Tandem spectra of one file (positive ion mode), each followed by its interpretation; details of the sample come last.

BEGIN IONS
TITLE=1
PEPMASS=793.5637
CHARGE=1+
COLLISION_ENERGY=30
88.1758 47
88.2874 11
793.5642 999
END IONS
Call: The ion is C40H82NaO13+. Another ion of the same compound would help confirm this. Retention time: 5.2 min.

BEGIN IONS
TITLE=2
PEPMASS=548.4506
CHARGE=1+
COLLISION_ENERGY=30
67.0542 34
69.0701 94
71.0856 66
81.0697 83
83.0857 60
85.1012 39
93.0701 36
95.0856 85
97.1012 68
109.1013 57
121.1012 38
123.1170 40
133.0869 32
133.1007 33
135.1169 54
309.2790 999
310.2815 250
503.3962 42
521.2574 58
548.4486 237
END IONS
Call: C30H62NO7+; most likely C30H58O7 as [M+NH4]+. No structure assigned. Much of the strong signal is not assigned to this ion. Retention time: 5.2 min.

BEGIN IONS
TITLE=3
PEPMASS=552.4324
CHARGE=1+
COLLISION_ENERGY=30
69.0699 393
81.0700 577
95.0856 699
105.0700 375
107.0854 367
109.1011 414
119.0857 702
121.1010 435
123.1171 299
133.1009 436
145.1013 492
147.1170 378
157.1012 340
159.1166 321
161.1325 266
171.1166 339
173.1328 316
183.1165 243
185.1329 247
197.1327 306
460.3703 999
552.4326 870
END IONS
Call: Low-mass fragments fit 173.1328 C13H17+, 171.1166 C13H15+, 161.1325 C12H17+, 159.1166 C12H15+, 157.1012 C12H13+, 147.1170 C11H15+, 145.1013 C11H13+, 133.1009 C10H13+, 123.1171 C9H15+, 121.1010 C9H13+, 119.0857 C9H11+, 109.1011 C8H13+, 107.0854 C8H11+, 105.0700 C8H9+, 95.0856 C7H11+, 81.0700 C6H9+, 69.0699 C5H9+. Formula: undetermined. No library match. Retention time: 5.2 min.

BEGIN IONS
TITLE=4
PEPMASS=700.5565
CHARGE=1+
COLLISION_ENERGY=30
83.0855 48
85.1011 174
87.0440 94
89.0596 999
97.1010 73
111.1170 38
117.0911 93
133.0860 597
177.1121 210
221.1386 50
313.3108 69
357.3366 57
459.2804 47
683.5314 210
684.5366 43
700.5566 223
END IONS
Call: [M+NH4]+ of C36H74O11; a weak lead is CCCCCCCCCCCCCCCCOCCOCCOCCOCCOCCOCCOCCOCCOCCOCCO or something close to it. Class: Organooxygen compounds. Estimated probability 0.51. Retention time: 5.3 min.
Chance of each structure for C36H74O11 [M+NH4]+: 0.51 CCCCCCCCCCCCCCCCOCCOCCOCCOCCOCCOCCOCCOCCOCCOCCO; 0.49 something else
Peak formulas, by exact mass: 700.5566 = C36H78NO11+ (precursor); 683.5314 = C36H75O11+ (NH3 lost); 459.2804 = C20H43O11+; 357.3366 = C22H45O3+; 313.3108 = C20H41O2+; 221.1386 = C10H21O5+; 177.1121 = C8H17O4+; 133.0860 = C6H13O3+; 117.0911 = C6H13O2+; 97.1010 = C7H13+; 89.0596 = C4H9O2+; 87.0440 = C4H7O2+; 85.1011 = C6H13+; 83.0855 = C6H11+

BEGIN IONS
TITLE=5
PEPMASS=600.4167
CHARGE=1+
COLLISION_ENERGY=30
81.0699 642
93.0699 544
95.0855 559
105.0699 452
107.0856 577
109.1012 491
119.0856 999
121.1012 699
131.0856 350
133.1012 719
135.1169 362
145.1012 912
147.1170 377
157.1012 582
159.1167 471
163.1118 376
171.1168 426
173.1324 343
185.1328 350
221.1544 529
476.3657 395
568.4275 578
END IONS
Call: Low-mass fragments fit 173.1324 C13H17+, 171.1168 C13H15+, 163.1118 C11H15O+, 159.1167 C12H15+, 157.1012 C12H13+, 147.1170 C11H15+, 145.1012 C11H13+, 135.1169 C10H15+, 133.1012 C10H13+, 131.0856 C10H11+, 121.1012 C9H13+, 119.0856 C9H11+, 109.1012 C8H13+, 107.0856 C8H11+, 105.0699 C8H9+, 95.0855 C7H11+, 93.0699 C7H9+, 81.0699 C6H9+. Formula candidates: C36H59NO4P+ (100% of fragment height). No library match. Retention time: 5.2 min.

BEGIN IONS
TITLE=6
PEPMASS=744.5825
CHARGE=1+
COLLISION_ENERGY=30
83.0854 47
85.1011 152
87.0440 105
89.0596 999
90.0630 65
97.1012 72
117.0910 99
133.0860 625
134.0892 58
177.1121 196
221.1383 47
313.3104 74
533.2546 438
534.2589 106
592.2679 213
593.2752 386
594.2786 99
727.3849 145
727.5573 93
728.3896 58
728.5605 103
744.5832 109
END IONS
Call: [M+NH4]+ of C38H78O12; a weak lead is CCCCCCCCCCCCCCCCOCCOCCOCCOCCOCCOCCOCCOCCOCCOCCOCCO or something close to it. Estimated probability 0.57. Retention time: 5.2 min.
Chance of each structure for C38H78O12 [M+NH4]+: 0.57 CCCCCCCCCCCCCCCCOCCOCCOCCOCCOCCOCCOCCOCCOCCOCCOCCO; 0.43 something else
Peak formulas, by exact mass: 744.5832 = C38H82NO12+ (precursor); 727.5573 = C38H79O12+ (NH3 lost); 313.3104 = C20H41O2+; 221.1383 = C10H21O5+; 177.1121 = C8H17O4+; 133.0860 = C6H13O3+; 117.0910 = C6H13O2+; 97.1012 = C7H13+; 89.0596 = C4H9O2+; 87.0440 = C4H7O2+; 85.1011 = C6H13+; 83.0854 = C6H11+

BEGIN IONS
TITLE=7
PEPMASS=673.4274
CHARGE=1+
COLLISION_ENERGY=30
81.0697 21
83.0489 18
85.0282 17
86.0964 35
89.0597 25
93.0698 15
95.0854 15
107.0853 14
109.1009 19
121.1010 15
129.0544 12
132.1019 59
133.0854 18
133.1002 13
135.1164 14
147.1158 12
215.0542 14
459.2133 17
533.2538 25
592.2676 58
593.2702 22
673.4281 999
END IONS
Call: Low-mass fragments fit 135.1164 C10H15+, 132.1019 C6H14NO2+, 129.0544 C6H9O3+, 121.1010 C9H13+, 109.1009 C8H13+, 107.0853 C8H11+, 95.0854 C7H11+, 93.0698 C7H9+, 89.0597 C4H9O2+, 86.0964 C5H12N+, 85.0282 C4H5O2+, 83.0489 C5H7O+, 81.0697 C6H9+. Commonly read as 89.0597 (polyethylene glycol unit), 86.0964 (leucine or isoleucine immonium), though other structures fit. Formula: undetermined. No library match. Retention time: 5.2 min.

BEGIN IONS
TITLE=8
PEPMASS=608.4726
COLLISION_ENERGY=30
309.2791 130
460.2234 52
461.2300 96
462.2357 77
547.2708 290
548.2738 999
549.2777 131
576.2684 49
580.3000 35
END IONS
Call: Best ion formula, uncertain: C32H66NO9+. Another ion of the same compound would help confirm this. The spectrum may be mixed. Retention time: 5.2 min.

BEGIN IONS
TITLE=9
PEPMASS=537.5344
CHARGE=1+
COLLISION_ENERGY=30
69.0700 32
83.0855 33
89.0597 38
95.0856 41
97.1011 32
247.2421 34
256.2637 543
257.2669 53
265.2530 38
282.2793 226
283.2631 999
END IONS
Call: Best ion formula, uncertain: C34H69N2O2+. Estimated probability 0.90. Retention time: 5.2 min.
Peak formulas, by exact mass: 283.2631 = C18H35O2+; 282.2793 = C18H36NO+; 256.2637 = C16H34NO+; 95.0856 = C7H11+

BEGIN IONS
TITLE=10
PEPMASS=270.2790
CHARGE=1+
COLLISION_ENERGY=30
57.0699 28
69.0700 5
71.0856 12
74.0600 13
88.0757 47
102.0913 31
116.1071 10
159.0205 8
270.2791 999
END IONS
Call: [M+H]+ of C17H35NO; a weak lead is Heptadecanamide, CCCCCCCCCCCCCCCCC(N)=O or something close to it. Class: Fatty Acyls. Estimated probability 0.58. Retention time: 5.2 min.
Chance of each structure for C17H35NO [M+H]+: 0.58 Heptadecanamide, CCCCCCCCCCCCCCCCC(N)=O; 0.42 something else
Peak formulas, by exact mass: 270.2791 = C17H36NO+ (precursor); 116.1071 = C6H14NO+; 102.0913 = C5H12NO+; 88.0757 = C4H10NO+; 74.0600 = C3H8NO+; 71.0856 = C5H11+; 69.0700 = C5H9+; 57.0699 = C4H9+

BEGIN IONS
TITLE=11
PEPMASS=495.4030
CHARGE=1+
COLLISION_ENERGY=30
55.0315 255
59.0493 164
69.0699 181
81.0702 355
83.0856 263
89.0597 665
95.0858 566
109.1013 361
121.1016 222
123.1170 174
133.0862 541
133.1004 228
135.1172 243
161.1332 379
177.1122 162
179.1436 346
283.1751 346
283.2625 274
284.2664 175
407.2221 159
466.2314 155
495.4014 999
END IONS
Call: Low-mass fragments fit 135.1172 C10H15+, 133.0862 C6H13O3+, 123.1170 C9H15+, 121.1016 C9H13+, 109.1013 C8H13+, 95.0858 C7H11+, 89.0597 C4H9O2+, 83.0856 C6H11+, 81.0702 C6H9+, 69.0699 C5H9+, 59.0493 C3H7O+. Commonly read as 133.0862 (polyethylene glycol unit), 89.0597 (polyethylene glycol unit), though other structures fit. Formula: undetermined. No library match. Retention time: 5.2 min.

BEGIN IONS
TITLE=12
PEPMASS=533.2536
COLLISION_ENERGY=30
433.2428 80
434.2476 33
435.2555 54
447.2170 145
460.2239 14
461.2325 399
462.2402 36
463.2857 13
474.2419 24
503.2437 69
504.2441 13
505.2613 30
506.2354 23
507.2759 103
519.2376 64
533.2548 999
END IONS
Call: Mass differences fit CH2O to 503.2437. Formula: undetermined. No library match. Retention time: 5.2 min.

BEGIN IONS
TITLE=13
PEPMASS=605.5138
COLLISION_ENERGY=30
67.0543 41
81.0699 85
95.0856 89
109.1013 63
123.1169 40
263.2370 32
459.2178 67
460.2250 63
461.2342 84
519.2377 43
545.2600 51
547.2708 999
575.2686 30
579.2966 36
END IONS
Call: Best ion formula, uncertain: C38H69O5+. Much of the strong signal is not assigned to this ion. Retention time: 5.2 min.

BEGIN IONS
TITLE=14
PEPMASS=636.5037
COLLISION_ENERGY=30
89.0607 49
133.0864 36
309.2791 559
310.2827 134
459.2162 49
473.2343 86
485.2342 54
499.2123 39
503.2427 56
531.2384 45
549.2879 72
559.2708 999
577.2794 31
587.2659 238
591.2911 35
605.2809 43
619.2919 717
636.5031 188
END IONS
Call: Best ion formula, uncertain: C34H70NO9+. Another ion of the same compound would help confirm this. Much of the strong signal is not assigned to this ion. The spectrum may be mixed. Retention time: 5.2 min.

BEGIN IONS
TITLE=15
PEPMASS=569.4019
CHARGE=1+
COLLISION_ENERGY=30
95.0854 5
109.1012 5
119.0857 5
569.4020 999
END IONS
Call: Likely CCCCCCCCC=CCCCCCCCC(=O)OCCOCCOCCOCCOCCOCCO or a close isomer (C30H58O8, [M+Na]+). Class: Fatty Acyls. Another ion of the same compound would help confirm this. Estimated probability 0.71. Retention time: 5.2 min.
Peak formulas, by exact mass: 569.4020 = C30H58NaO8+ (precursor); 119.0857 = C9H11+; 109.1012 = C8H13+; 95.0854 = C7H11+

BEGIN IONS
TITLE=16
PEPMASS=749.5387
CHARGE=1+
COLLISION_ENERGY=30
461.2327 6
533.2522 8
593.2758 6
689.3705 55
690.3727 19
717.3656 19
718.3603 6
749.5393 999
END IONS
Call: The ion is C38H78NaO12+. Another ion of the same compound would help confirm this. Retention time: 5.2 min.

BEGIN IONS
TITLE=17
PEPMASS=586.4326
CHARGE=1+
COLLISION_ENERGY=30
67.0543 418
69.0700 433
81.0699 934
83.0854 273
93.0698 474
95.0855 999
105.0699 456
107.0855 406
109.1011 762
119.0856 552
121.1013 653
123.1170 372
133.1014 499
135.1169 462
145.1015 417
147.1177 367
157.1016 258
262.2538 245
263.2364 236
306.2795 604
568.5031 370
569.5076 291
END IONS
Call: Likely Antheraxanthin, CC(C=CC=C(C)C=CC1=C(C)CC(O)CC1(C)C)=CC=CC=C(C)C=CC=C(C)C=CC12OC1(C)CC(O)CC2(C)C or a close isomer (C40H56O3, [M+H]+). Class: Prenol lipids. The selected precursor is its M+1 isotope peak. Estimated probability 0.72. Retention time: 5.2 min.

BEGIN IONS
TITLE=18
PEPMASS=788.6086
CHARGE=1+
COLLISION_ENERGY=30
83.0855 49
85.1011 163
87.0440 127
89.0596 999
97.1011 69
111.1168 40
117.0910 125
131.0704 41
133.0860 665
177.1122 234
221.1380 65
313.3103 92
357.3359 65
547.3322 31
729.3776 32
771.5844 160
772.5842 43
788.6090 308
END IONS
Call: [M+NH4]+ of C40H82O13; a weak lead is CCCCCCCCCCCCCCCCOCCOCCOCCOCCOCCOCCOCCOCCOCCOCCOCCOCCO or something close to it. Class: Organooxygen compounds. Estimated probability 0.52. Retention time: 5.2 min.
Chance of each structure for C40H82O13 [M+NH4]+: 0.38 CCCCCCCCCCCCCCCCOCCOCCOCCOCCOCCOCCOCCOCCOCCOCCOCCOCCO; 0.05 CCCCCCCCC(CCCCCC)COCCOCCOCCOCCOCCOCCOCCOCCOCCOCCOCCOCCO; 0.04 CCCCCCCCCCCCC(CC)COCCOCCOCCOCCOCCOCCOCCOCCOCCOCCOCCOCCO; 0.53 something else
Peak formulas, by exact mass: 788.6090 = C40H86NO13+ (precursor); 771.5844 = C40H83O13+ (NH3 lost); 357.3359 = C22H45O3+; 313.3103 = C20H41O2+; 221.1380 = C10H21O5+; 177.1122 = C8H17O4+; 133.0860 = C6H13O3+; 131.0704 = C6H11O3+; 117.0910 = C6H13O2+; 111.1168 = C8H15+; 97.1011 = C7H13+; 89.0596 = C4H9O2+; 87.0440 = C4H7O2+; 85.1011 = C6H13+; 83.0855 = C6H11+

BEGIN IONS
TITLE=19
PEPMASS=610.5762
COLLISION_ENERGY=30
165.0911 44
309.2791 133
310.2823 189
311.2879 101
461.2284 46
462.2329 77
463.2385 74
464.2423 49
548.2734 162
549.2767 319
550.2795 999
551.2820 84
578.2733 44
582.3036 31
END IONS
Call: Best ion formula, uncertain: C38H76NO4+. The spectrum may be mixed. Retention time: 5.2 min.

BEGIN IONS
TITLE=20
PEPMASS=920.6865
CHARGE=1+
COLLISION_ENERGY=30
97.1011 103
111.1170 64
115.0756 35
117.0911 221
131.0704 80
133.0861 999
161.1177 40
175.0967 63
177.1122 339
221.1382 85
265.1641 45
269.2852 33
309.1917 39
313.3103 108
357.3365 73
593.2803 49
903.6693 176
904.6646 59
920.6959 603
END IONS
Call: Low-mass fragments fit 133.0861 C6H13O3+, 131.0704 C6H11O3+, 117.0911 C6H13O2+, 111.1170 C8H15+, 97.1011 C7H13+. Commonly read as 133.0861 (polyethylene glycol unit), though other structures fit. Formula: undetermined. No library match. Retention time: 5.2 min.

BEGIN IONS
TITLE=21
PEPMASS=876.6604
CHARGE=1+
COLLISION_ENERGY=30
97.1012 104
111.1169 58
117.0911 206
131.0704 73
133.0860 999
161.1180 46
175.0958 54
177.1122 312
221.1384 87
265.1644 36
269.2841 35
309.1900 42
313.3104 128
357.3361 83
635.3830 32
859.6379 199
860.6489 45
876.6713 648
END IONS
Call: [M+NH4]+ of C44H90O15; a weak lead is CCCCCCCCCCCCCCCCOCCOCCOCCOCCOCCOCCOCCOCCOCCOCCOCCOCCOCCOCCO or something close to it. Estimated probability 0.51. Retention time: 5.2 min.
Chance of each structure for C44H90O15 [M+NH4]+: 0.33 CCCCCCCCCCCCCCCCOCCOCCOCCOCCOCCOCCOCCOCCOCCOCCOCCOCCOCCOCCO; 0.67 something else
Peak formulas, by exact mass: 876.6713 = C44H94NO15+ (precursor); 859.6379 = C44H91O15+ (NH3 lost); 357.3361 = C22H45O3+; 313.3104 = C20H41O2+; 309.1900 = C14H29O7+; 221.1384 = C10H21O5+; 177.1122 = C8H17O4+; 175.0958 = C8H15O4+; 161.1180 = C8H17O3+; 133.0860 = C6H13O3+; 131.0704 = C6H11O3+; 117.0911 = C6H13O2+; 111.1169 = C8H15+; 97.1012 = C7H13+

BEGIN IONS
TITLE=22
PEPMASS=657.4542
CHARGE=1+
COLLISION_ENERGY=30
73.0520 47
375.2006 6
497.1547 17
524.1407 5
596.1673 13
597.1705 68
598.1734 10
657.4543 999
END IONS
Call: The ion is C34H66NaO10+. Another ion of the same compound would help confirm this. Retention time: 5.2 min.

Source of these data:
Source: Medicago sativa (alfalfa silage)
Mass spectrometer: Thermo Orbitrap Exploris 120
Material: alfalfa silage
Treatment: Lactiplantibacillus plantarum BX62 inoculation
Method: positive mode
Run details: sample source: BX62 Silage; chromatography: Reversed phase; Phenomenex Kinetex HILIC (50 x 2.1 mm, 2.6 μm); factor: BX62 inoculation
Dataset: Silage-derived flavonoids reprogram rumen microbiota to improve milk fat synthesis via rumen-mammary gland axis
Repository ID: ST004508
